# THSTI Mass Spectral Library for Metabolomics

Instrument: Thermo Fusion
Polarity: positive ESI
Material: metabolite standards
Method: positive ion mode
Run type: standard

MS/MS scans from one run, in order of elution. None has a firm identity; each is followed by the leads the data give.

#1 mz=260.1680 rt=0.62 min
55.9023:3 58.0218:3 60.8865:3 73.0104:12[C3H5S+ loss of C10H21NO2] 81.0696:9[C6H9+ loss of C7H17NO2S] 83.0853:12[C6H11+ loss of C7H15NO2S] 86.0434:3 87.0260:12[C4H7S+ loss of C9H19NO2] 87.0287:3 88.0212:11[C3H6NS+ loss of C10H20O2] 88.0390:3[C3H6NO2+ loss of C10H20S] 90.0370:21[C3H8NS+ loss of C10H18O2] 95.0853:7[C7H11+ loss of C6H15NO2S] 99.0262:4[C5H7S+ loss of C8H19NO2] 101.0415:3[C5H9S+ loss of C8H17NO2] 102.0369:4[C4H8NS+ loss of C9H18O2] 102.0546:8[C4H8NO2+ loss of C9H18S] 142.1586:20[C9H20N+ loss of C4H6O2S] 168.1741:7[C11H22N+ loss of C2H4O2S] 173.1354:21[C10H21S+ loss of C3H5NO2] 180.1750:3[C12H22N+ loss of CH4O2S] 192.9041:3 197.1351:8[C12H21S+ loss of CH5NO2] 214.1616:46[C12H24NS+ loss of CH2O2] 235.2137:3 242.1561:7 243.1405:7[C13H23O2S+ loss of NH3] 260.1670:100[C13H26NO2S+ (precursor)]
Result: Ion C13H26NO2S+, likely [M+H]+ of C13H25NO2S; structure open. Class: Carboxylic acids and derivatives. Confidence 0.84.
Possible structures for C13H25NO2S [M+H]+ (probability): CCCCCCCCC1NC(C(=O)O)CCS1 (in silico), p=8% | CCCCCCC=CCNC(CCS)C(=O)O (in silico), p=7% | none of these, p=85%

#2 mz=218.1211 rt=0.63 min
53.0005:5 68.0801:5 70.9219:5 73.0106:29[C3H5S+ loss of C7H15NO2] 74.0236:8[C2H4NO2+ loss of C8H16S] 83.0852:19[C6H11+ loss of C4H9NO2S] 87.0260:25[C4H7S+ loss of C6H13NO2] 88.0213:16[C3H6NS+ loss of C7H14O2] 90.0372:27[C3H8NS+ loss of C7H12O2] 93.0696:8[C7H9+ loss of C3H11NO2S] 95.0852:11[C7H11+ loss of C3H9NO2S] 100.1120:51[C6H14N+ loss of C4H6O2S] 102.0547:8[C4H8NO2+ loss of C6H12S] 118.0154:5 126.1274:14[C8H16N+ loss of C2H4O2S] 131.0889:28[C7H15S+ loss of C3H5NO2] 131.0932:5 136.9398:21 155.0882:14[C9H15S+ loss of CH5NO2] 172.1150:87[C9H18NS+ loss of CH2O2] 201.0936:6[C10H17O2S+ loss of NH3] 218.1203:100[C10H20NO2S+ (precursor)]
Result: [M+H]+ of C10H19NO2S; best candidate, uncertain: 2-pentyl-1,3-thiazinane-4-carboxylic acid, CCCCCC1NC(C(=O)O)CCS1. Class: Carboxylic acids and derivatives. Confidence 0.53.
Possible structures for C10H19NO2S [M+H]+ (probability): 2-pentyl-1,3-thiazinane-4-carboxylic acid, CCCCCC1NC(C(=O)O)CCS1, p=53% | 2-pentan-2-yl-1,3-thiazinane-4-carboxylic acid, CCCC(C)C1NC(C(=O)O)CCS1, p=10% | CC(C)CC1(C)NC(C(=O)O)CCS1, p=4% | none of these, p=33%

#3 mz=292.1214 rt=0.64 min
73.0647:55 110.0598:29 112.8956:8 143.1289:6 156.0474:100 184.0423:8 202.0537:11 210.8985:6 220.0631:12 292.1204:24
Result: Fragments with one fitting formula: 110.0598 C6H8NO+, 73.0647 C4H9O+. Tentative formulas, best first: C12H22NO5S+ (65% of fragment height). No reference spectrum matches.

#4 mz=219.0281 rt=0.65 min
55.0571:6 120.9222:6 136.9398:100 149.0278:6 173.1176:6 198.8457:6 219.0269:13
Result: Reads as inorganic or metal-containing ion. Confidence 0.65.

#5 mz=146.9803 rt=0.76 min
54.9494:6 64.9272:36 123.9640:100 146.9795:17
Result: Reads as inorganic or metal-containing ion. A better scan would help confirm this. Confidence 0.78.

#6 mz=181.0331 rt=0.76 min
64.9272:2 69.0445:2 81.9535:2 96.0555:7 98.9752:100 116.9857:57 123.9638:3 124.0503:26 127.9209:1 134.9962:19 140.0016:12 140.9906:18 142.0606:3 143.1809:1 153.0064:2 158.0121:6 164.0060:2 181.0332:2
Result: Formula: undetermined. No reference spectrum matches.

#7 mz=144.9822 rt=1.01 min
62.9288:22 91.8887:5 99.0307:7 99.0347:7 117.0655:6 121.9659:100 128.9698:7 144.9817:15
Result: Reads as inorganic or metal-containing ion. Confidence 0.65.

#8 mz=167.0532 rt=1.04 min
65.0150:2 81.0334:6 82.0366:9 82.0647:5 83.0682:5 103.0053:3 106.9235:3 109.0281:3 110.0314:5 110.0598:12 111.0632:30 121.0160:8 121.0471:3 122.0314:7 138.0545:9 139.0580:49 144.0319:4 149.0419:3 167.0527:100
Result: Composition C8H8NO3+; not identified further. What was isolated is the M+1 isotope of that ion.

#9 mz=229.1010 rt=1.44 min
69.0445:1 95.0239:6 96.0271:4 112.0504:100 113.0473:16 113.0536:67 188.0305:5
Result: Fragments with one fitting formula: 95.0239 C4H3N2O+. Formula: undetermined. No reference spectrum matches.

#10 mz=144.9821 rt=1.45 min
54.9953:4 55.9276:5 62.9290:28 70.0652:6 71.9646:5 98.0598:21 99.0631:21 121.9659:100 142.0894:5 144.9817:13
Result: Reads as inorganic or metal-containing ion. A better scan would help confirm this. Confidence 0.75.

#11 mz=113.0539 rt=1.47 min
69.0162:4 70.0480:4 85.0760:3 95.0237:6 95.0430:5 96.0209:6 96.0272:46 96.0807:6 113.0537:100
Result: Composition C4H6N3O+; not identified further. What was isolated is the M+1 isotope of that ion.

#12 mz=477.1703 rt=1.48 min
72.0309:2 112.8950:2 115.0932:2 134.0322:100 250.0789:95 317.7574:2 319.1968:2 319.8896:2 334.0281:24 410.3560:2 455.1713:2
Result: Formula: undetermined. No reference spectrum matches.

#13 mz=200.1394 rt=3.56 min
63.0757:2 70.0649:10[C4H8N+ loss of C5H10N2O2] 74.9307:2 98.0235:41[C4H4NO2+ loss of C5H14N2] 100.0389:10[C4H6NO2+ loss of C5H12N2] 113.0704:3 114.8925:5 126.0546:100[C6H8NO2+ loss of C3H10N2] 127.0862:4 128.0703:17[C6H10NO2+ loss of C3H8N2] 140.1626:2 143.0815:3 171.1122:10[C8H15N2O2+ loss of CH3N] 182.1280:8[C9H16N3O+ loss of H2O] 183.1123:45[C9H15N2O2+ loss of NH3] 192.9448:2 200.1387:60[C9H18N3O2+ (precursor)]
Result: Tentative composition C9H18N3O2+. Confidence 0.75.

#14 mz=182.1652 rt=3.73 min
70.0651:19[C4H8N+ loss of C6H12N2] 72.0807:5[C4H10N+ loss of C6H10N2] 82.0651:79[C5H8N+ loss of C5H12N2] 84.0807:31[C5H10N+ loss of C5H10N2] 91.0663:3 93.8804:4 94.0649:4[C6H8N+ loss of C4H12N2] 96.0806:25[C6H10N+ loss of C4H10N2] 96.9217:4 98.9751:9 99.0912:5[C5H11N2+ loss of C5H9N] 101.1072:94[C5H13N2+ loss of C5H7N] 111.0914:5[C6H11N2+ loss of C4H9N] 118.0647:4 127.1226:14[C7H15N2+ loss of C3H5N] 134.8878:4 139.1225:12[C8H15N2+ loss of C2H5N] 153.1381:24[C9H17N2+ loss of CH3N] 164.0699:8 182.1646:100[C10H20N3+ (precursor)]
Result: Ion C10H20N3+, likely [M+H]+ of C10H19N3; structure open. Confidence 0.76.

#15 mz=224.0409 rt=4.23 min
59.9819:5 66.0792:5 84.0740:5 88.0214:100[C3H6NS+ loss of C4H8O3S] 100.9710:6 134.0268:51[C4H8NO2S+ loss of C3H6OS] 152.1565:6 192.7737:5
Result: Ion C7H14NO3S2+, likely [M+H]+ of C7H13NO3S2; structure open. Class: Carboxylic acids and derivatives. Confidence 0.81.

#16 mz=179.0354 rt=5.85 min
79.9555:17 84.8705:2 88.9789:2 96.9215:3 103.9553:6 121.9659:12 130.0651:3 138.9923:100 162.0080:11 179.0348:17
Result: Reads as inorganic or metal-containing ion. Confidence 0.80.

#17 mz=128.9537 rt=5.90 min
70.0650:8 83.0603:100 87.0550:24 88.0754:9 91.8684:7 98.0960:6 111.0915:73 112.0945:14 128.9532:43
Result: Formula: undetermined. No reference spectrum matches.

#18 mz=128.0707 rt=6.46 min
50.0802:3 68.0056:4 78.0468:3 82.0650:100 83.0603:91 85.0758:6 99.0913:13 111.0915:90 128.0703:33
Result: Composition C6H10NO2+; not identified further. Some main peaks are unassigned, so the spectrum may be mixed.

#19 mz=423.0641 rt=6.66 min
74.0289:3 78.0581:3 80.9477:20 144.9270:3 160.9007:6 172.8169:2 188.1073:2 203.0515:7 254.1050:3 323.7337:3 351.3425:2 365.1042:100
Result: Reads as metal adduct ion. Confidence 0.55.
